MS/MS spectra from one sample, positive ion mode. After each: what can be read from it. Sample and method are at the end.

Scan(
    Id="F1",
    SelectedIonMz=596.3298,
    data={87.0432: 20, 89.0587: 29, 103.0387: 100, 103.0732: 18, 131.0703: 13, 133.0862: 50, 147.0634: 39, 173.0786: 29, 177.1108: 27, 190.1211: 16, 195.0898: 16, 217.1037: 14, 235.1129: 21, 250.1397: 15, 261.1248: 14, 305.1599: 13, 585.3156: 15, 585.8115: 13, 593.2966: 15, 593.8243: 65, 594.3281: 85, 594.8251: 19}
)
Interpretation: By mass alone: 133.0862 C6H13O3+, 131.0703 C6H11O3+, 103.0387 C4H7O3+, 89.0587 C4H9O2+, 87.0432 C4H7O2+. Often a marker: 133.0862 (polyethylene glycol unit), 89.0587 (polyethylene glycol unit); isomers are possible. Eluted at 221 s.

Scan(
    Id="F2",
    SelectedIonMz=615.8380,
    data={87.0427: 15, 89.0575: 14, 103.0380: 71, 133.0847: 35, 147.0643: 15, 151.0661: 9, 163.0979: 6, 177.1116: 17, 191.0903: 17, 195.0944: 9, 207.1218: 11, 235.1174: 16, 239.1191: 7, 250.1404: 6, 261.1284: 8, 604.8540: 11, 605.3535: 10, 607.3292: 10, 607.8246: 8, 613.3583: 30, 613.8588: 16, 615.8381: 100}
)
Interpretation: By mass alone: 103.0380 C4H7O3+. Eluted at 223 s.

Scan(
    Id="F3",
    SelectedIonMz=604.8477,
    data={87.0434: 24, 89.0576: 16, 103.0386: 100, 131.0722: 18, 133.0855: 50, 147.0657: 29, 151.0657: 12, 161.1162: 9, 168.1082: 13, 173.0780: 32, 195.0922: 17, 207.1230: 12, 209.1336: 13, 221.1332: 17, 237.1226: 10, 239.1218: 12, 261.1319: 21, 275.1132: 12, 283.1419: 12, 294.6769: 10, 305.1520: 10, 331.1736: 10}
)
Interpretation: By mass alone: 103.0386 C4H7O3+, 87.0434 C4H7O2+. Eluted at 223 s.

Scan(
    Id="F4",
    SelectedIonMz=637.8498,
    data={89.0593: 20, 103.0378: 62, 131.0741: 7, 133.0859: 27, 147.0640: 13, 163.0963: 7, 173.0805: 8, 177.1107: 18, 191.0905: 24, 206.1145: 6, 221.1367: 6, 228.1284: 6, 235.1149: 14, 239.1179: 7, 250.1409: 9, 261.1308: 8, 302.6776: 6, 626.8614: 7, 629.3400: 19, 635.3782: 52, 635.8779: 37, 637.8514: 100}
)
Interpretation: By mass alone: 103.0378 C4H7O3+, 89.0593 C4H9O2+. Often a marker: 89.0593 (polyethylene glycol unit); isomers are possible. Eluted at 225 s.

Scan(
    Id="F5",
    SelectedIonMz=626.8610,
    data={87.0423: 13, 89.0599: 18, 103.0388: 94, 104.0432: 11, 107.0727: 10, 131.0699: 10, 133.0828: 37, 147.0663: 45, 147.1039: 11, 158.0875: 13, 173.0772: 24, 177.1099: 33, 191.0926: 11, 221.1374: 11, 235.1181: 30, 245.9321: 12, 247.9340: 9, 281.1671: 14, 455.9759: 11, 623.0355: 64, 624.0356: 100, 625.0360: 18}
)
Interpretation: By mass alone: 103.0388 C4H7O3+, 89.0599 C4H9O2+. Often a marker: 89.0599 (polyethylene glycol unit); isomers are possible. Eluted at 225 s.

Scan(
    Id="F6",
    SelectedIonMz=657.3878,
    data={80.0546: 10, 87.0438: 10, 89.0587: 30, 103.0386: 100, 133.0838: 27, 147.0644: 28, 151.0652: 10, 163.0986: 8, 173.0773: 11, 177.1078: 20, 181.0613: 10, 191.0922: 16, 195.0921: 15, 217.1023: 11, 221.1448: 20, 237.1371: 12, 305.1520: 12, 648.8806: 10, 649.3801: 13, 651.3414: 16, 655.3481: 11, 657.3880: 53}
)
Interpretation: By mass alone: 103.0386 C4H7O3+, 89.0587 C4H9O2+, 87.0438 C4H7O2+. Often a marker: 89.0587 (polyethylene glycol unit); isomers are possible. Eluted at 226 s.

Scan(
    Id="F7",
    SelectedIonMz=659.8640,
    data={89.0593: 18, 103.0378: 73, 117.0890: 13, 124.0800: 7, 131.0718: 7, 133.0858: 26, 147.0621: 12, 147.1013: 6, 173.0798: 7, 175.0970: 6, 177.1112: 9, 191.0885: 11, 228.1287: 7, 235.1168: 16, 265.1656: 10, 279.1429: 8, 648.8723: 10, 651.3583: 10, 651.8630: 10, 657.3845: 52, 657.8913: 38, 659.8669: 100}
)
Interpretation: By mass alone: 103.0378 C4H7O3+, 89.0593 C4H9O2+. Often a marker: 89.0593 (polyethylene glycol unit); isomers are possible. Eluted at 227 s.

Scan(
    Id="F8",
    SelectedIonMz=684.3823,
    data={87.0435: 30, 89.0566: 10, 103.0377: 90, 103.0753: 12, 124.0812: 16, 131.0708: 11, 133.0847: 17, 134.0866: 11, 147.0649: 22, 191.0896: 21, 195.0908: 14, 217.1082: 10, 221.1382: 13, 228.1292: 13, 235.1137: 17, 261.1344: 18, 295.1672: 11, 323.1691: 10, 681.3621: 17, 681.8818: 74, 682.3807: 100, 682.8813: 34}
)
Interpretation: By mass alone: 131.0708 C6H11O3+, 103.0377 C4H7O3+, 87.0435 C4H7O2+. Eluted at 229 s.

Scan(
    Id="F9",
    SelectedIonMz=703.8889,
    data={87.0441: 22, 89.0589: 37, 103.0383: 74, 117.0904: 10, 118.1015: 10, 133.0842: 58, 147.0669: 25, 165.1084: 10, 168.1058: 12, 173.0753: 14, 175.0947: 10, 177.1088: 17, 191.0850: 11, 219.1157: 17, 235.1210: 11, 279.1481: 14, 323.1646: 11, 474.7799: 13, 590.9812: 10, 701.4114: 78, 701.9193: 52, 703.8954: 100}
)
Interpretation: By mass alone: 103.0383 C4H7O3+, 89.0589 C4H9O2+, 87.0441 C4H7O2+. Often a marker: 89.0589 (polyethylene glycol unit); isomers are possible. Eluted at 229 s.

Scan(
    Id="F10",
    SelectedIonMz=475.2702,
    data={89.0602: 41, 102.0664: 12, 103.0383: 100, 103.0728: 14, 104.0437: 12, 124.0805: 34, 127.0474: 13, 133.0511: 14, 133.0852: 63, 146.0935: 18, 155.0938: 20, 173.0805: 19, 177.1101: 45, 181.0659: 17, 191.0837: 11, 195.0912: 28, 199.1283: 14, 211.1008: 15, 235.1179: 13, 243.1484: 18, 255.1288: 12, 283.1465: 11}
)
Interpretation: By mass alone: 103.0383 C4H7O3+, 89.0602 C4H9O2+. Often a marker: 89.0602 (polyethylene glycol unit); isomers are possible. Eluted at 230 s.

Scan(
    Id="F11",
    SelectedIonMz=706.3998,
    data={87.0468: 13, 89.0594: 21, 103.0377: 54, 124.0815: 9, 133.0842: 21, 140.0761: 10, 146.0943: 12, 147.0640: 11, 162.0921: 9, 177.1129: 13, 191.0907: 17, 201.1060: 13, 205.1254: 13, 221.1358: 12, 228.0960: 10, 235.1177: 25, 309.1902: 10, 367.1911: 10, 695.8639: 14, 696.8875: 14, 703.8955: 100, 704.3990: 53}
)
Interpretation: Best ion formula, uncertain: C34H60NO14+. Eluted at 230 s.

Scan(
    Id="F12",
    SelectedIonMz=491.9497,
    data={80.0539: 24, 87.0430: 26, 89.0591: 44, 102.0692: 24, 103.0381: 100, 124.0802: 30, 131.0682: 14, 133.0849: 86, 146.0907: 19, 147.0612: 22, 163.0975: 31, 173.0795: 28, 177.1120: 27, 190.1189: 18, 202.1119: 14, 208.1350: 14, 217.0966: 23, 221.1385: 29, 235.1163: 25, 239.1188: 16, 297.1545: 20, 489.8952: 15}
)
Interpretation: By mass alone: 103.0381 C4H7O3+, 89.0591 C4H9O2+, 87.0430 C4H7O2+. Often a marker: 89.0591 (polyethylene glycol unit); isomers are possible. Eluted at 232 s.

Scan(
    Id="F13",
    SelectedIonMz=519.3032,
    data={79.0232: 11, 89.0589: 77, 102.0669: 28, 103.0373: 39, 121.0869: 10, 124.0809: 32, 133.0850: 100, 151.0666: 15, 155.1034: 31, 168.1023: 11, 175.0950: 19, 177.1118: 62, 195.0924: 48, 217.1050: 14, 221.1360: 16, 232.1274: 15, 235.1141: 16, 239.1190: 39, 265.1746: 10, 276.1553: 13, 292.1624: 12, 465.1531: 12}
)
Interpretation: Best ion formula, uncertain: C22H47O13+. Eluted at 233 s.

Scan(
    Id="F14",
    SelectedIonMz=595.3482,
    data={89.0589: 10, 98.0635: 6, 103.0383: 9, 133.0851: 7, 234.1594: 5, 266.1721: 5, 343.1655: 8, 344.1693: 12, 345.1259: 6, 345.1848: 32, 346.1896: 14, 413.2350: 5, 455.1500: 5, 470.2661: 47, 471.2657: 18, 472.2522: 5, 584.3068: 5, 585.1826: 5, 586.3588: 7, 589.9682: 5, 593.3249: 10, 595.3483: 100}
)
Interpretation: C33H47N4O6+; most likely C33H46N4O6 as [M+H]+. No structure assigned. This scan alone may not settle the call. Eluted at 233 s.
Peak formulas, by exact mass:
  595.3483 precursor
  471.2657 C30H35N2O3+
  413.2350 C28H31NO2+•
  345.1848 C24H25O2+
  344.1693 C14H24N4O6+•
  343.1655 C19H23N2O4+
  234.1594 C13H20N3O+
  103.0383 C4H7O3+

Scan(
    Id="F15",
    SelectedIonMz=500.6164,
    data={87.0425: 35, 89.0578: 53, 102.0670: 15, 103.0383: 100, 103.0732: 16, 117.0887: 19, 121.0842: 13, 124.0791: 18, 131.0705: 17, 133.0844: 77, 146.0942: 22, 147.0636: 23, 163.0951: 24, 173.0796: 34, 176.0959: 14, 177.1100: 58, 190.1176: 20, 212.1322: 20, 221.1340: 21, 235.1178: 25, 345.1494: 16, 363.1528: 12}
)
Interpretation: By mass alone: 131.0705 C6H11O3+, 103.0383 C4H7O3+. Eluted at 233 s.

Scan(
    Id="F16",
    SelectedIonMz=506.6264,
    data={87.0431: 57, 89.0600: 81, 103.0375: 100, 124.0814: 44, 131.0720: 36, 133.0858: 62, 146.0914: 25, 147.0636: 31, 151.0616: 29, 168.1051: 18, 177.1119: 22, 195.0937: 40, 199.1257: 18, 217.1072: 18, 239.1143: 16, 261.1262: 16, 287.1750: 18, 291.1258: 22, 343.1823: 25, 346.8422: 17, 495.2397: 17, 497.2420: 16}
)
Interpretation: By mass alone: 146.0914 C5H12N3O2+, 89.0600 C4H9O2+, 87.0431 C4H7O2+. Often a marker: 89.0600 (polyethylene glycol unit); isomers are possible. Eluted at 234 s.

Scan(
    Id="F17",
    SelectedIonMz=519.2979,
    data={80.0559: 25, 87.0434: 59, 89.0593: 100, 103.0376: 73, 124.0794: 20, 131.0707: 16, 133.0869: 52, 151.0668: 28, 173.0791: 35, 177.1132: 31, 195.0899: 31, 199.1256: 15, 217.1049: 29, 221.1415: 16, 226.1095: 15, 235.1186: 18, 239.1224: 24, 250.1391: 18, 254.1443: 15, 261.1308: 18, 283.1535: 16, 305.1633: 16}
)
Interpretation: By mass alone: 131.0707 C6H11O3+, 89.0593 C4H9O2+, 87.0434 C4H7O2+. Often a marker: 89.0593 (polyethylene glycol unit); isomers are possible. Eluted at 234 s.

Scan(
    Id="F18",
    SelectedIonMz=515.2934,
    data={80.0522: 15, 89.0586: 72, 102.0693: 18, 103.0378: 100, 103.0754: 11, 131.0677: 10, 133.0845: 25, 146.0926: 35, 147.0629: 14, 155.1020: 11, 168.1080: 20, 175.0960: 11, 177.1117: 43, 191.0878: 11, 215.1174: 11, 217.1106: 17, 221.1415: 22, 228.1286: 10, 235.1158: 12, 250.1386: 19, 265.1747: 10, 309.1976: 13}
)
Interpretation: By mass alone: 103.0378 C4H7O3+, 89.0586 C4H9O2+. Often a marker: 89.0586 (polyethylene glycol unit); isomers are possible. Eluted at 235 s.

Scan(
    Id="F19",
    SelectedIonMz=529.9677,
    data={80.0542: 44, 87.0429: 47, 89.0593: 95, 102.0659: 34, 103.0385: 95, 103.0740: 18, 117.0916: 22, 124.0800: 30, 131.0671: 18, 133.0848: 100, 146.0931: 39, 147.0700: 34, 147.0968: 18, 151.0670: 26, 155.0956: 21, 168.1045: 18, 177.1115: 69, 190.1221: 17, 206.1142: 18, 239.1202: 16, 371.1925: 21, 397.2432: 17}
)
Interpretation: By mass alone: 117.0916 C6H13O2+, 103.0385 C4H7O3+, 89.0593 C4H9O2+, 87.0429 C4H7O2+. Often a marker: 89.0593 (polyethylene glycol unit); isomers are possible. Eluted at 236 s.

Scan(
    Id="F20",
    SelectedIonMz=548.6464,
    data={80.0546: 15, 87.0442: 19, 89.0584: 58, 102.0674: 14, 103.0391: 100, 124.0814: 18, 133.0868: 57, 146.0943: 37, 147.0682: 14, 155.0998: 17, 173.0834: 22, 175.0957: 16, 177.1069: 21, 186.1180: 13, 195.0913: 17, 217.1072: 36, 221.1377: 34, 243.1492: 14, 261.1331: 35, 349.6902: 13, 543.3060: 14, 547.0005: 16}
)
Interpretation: By mass alone: 103.0391 C4H7O3+, 87.0442 C4H7O2+. Eluted at 237 s.

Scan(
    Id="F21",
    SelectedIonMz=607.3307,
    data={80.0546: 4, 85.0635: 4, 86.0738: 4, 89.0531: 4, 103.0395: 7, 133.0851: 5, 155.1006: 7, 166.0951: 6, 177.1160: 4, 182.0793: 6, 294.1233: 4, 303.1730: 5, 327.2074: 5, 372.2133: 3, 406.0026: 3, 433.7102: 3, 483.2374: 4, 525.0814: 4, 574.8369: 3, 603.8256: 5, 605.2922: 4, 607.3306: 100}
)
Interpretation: Ion formula C29H51O13+; adduct and structure open. This scan alone may not settle the call. Eluted at 237 s.

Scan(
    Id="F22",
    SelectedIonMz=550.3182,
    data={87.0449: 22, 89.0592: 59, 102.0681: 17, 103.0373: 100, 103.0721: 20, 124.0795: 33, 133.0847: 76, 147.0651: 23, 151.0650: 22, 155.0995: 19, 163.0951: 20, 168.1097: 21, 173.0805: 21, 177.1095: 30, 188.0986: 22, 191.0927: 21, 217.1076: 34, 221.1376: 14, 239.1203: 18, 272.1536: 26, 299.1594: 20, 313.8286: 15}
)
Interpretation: By mass alone: 89.0592 C4H9O2+, 87.0449 C4H7O2+. Often a marker: 89.0592 (polyethylene glycol unit); isomers are possible. Eluted at 237 s.

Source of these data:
Sample origin: Homo sapiens
Instrument: maXis
Study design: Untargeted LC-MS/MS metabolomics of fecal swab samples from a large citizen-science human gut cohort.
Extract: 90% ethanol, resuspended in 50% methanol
Material: feces
Clinical group: healthy
Data set: AmericanGut3K dataset
Repository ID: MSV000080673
